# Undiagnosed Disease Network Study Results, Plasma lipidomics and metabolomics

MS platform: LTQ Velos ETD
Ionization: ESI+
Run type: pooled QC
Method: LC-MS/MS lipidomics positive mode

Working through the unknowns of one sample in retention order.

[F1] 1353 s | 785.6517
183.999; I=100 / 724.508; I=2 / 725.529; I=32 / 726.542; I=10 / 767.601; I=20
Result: Ion formula probably C45H90N2O6P+. A better scan would help confirm this.

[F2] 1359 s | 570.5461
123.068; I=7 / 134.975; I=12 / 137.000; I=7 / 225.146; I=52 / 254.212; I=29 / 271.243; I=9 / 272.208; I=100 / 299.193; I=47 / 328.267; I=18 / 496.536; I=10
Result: Ion formula probably C35H72NO4+. A better scan would help confirm this. Some main peaks are unassigned, so the spectrum may be mixed.

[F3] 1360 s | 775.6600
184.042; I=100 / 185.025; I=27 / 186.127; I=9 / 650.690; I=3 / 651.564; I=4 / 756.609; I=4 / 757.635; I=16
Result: Ion formula probably C44H90N2O6P+. The selected precursor is its M+2 isotope peak.

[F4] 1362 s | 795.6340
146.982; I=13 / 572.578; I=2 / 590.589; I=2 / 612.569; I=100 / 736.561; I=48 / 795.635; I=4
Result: C44H89N2NaO6P+; most likely C44H89N2O6P as [M+Na]+. No structure assigned. Likely class: Sphingolipids.
Peaks: 795.635: C44H89N2NaO6P+ (precursor); 736.561: C41H80NNaO6P+ (C3H9N lost); 146.982: C2H5NaO4P+

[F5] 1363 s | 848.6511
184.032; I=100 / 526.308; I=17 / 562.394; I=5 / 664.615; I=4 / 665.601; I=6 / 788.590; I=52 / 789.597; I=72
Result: Ion formula probably C50H91NO7P+. A better scan would help confirm this.

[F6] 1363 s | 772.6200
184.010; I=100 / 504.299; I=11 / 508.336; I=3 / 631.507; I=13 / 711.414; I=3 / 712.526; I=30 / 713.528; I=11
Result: Ion formula probably C44H87NO7P+. A better scan would help confirm this. Some main peaks are unassigned, so the spectrum may be mixed.

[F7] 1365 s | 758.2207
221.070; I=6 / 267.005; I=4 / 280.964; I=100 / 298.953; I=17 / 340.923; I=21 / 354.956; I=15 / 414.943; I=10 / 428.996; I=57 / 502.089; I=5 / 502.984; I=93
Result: Reads as siloxane background ion. A better scan would help confirm this.

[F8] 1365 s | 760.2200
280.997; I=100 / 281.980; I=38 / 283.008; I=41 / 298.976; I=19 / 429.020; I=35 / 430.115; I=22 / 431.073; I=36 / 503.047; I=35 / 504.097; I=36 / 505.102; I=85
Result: Reads as siloxane background ion. A better scan would help confirm this.

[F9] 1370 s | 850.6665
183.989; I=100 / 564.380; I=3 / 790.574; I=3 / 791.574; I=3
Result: Ion formula probably C50H93NO7P+. A better scan would help confirm this.

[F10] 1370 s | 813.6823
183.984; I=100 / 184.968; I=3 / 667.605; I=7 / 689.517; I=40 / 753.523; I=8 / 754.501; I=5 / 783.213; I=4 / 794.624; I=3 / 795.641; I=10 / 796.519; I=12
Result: Composition C47H94N2O6P+; not identified further. A better scan would help confirm this. Some main peaks are unassigned, so the spectrum may be mixed.

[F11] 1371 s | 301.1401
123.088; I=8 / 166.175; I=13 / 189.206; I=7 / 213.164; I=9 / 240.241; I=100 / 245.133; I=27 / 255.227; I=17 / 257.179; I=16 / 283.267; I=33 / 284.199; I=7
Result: Ion formula probably C16H22NaO4+. A better scan would help confirm this. Some main peaks are unassigned, so the spectrum may be mixed.

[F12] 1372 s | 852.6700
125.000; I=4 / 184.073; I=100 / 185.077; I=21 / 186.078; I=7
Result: Likely the lipid PC O-42:5 (C50H92NO7P, [M+H]+). The selected precursor is its M+2 isotope peak.

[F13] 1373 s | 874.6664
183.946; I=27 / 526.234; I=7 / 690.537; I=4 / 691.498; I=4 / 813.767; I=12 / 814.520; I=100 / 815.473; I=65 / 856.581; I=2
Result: Ion formula probably C52H93NO7P+. A better scan would help confirm this. Some main peaks are unassigned, so the spectrum may be mixed.

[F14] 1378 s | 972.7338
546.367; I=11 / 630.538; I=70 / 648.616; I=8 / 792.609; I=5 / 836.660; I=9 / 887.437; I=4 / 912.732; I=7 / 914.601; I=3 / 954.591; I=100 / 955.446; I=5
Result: Composition C54H102NO13+; not identified further. A better scan would help confirm this.

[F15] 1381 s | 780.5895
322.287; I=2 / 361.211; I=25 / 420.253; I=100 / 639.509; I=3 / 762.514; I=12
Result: A weak lead: PE 40:3, C45H84NO8P, [M+H-H2O]+. A better scan would help confirm this.
Peaks: 420.253: C27H34NO3+

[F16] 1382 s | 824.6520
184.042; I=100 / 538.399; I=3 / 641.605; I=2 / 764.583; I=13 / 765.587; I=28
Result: Ion formula probably C48H91NO7P+. A better scan would help confirm this.

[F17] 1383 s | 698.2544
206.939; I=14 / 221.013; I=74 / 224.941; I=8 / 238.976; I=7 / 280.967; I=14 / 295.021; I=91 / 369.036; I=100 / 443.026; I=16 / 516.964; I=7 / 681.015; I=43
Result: Reads as siloxane background ion. A better scan would help confirm this.

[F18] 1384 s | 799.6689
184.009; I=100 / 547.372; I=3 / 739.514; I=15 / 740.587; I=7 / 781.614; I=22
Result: Composition C46H92N2O6P+; not identified further. A better scan would help confirm this.

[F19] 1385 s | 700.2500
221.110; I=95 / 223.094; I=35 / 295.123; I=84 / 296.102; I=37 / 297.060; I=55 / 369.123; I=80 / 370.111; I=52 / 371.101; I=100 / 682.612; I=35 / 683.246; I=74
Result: Reads as siloxane background ion. A better scan would help confirm this.

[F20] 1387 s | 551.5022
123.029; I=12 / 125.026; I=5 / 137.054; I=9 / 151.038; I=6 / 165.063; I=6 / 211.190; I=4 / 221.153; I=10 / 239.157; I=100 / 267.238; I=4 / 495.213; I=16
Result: Composition C35H67O4+; not identified further. A better scan would help confirm this. Some main peaks are unassigned, so the spectrum may be mixed.

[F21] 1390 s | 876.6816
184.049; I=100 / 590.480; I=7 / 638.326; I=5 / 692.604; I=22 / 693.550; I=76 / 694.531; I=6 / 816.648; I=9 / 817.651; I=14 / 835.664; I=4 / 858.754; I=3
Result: Ion formula probably C52H95NO7P+. A better scan would help confirm this.

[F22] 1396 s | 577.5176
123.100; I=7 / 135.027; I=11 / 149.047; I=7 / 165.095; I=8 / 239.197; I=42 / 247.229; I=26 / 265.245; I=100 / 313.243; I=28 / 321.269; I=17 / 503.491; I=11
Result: Ion formula probably C37H69O4+. A better scan would help confirm this. Some main peaks are unassigned, so the spectrum may be mixed.

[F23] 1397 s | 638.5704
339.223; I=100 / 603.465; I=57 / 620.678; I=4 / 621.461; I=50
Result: Composition C39H76NO5+; not identified further. A better scan would help confirm this. Some main peaks are unassigned, so the spectrum may be mixed.

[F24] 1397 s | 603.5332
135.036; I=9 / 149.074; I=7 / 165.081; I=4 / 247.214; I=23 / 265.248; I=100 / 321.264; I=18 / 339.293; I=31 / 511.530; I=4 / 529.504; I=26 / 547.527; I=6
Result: Ion formula probably C39H71O4+. Some main peaks are unassigned, so the spectrum may be mixed.

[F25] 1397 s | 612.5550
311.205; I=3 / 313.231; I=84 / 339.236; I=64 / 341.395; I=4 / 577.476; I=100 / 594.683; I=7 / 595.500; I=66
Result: Ion formula probably C37H74NO5+. A better scan would help confirm this. Some main peaks are unassigned, so the spectrum may be mixed.

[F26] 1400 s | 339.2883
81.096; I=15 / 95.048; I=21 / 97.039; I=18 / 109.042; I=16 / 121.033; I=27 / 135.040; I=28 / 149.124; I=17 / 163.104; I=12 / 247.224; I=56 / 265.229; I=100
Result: Composition C21H39O3+; not identified further. A better scan would help confirm this. Some main peaks are unassigned, so the spectrum may be mixed.

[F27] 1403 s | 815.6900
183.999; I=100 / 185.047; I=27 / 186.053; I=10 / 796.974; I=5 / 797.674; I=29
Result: A weak lead: SM 42:2;O2, C47H93N2O6P, [M+H]+. The selected precursor is its M+2 isotope peak.

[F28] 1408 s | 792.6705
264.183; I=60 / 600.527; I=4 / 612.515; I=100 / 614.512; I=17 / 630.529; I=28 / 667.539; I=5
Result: Composition C48H90NO7+; not identified further. A better scan would help confirm this.

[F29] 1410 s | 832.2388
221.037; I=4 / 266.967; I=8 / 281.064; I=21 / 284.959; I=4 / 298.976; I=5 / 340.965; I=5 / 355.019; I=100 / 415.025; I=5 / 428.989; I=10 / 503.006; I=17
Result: Reads as siloxane background ion. A better scan would help confirm this.

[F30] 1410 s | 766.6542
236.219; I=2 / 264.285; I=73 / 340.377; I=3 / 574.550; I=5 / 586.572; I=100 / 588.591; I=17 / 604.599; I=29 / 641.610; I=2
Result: Ion formula probably C46H88NO7+. A better scan would help confirm this.

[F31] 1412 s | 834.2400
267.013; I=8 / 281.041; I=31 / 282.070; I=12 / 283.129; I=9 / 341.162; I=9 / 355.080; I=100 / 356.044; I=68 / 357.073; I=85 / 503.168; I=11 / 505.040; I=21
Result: Reads as siloxane background ion. A better scan would help confirm this.

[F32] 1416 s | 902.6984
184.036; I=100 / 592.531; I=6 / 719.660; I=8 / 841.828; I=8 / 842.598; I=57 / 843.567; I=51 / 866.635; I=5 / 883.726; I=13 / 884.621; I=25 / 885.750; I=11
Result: Ion formula probably C54H97NO7P+. A better scan would help confirm this.

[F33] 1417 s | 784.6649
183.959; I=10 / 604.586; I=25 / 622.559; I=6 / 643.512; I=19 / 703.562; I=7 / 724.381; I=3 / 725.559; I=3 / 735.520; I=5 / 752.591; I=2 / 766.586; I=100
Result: Composition C46H90NO8+; not identified further. A better scan would help confirm this. Some main peaks are unassigned, so the spectrum may be mixed.

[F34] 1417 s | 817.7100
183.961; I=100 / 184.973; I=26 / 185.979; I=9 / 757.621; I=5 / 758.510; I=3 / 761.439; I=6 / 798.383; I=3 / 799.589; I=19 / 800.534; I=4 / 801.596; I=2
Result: Ion formula probably C47H98N2O6P+. A better scan would help confirm this. Some main peaks are unassigned, so the spectrum may be mixed.
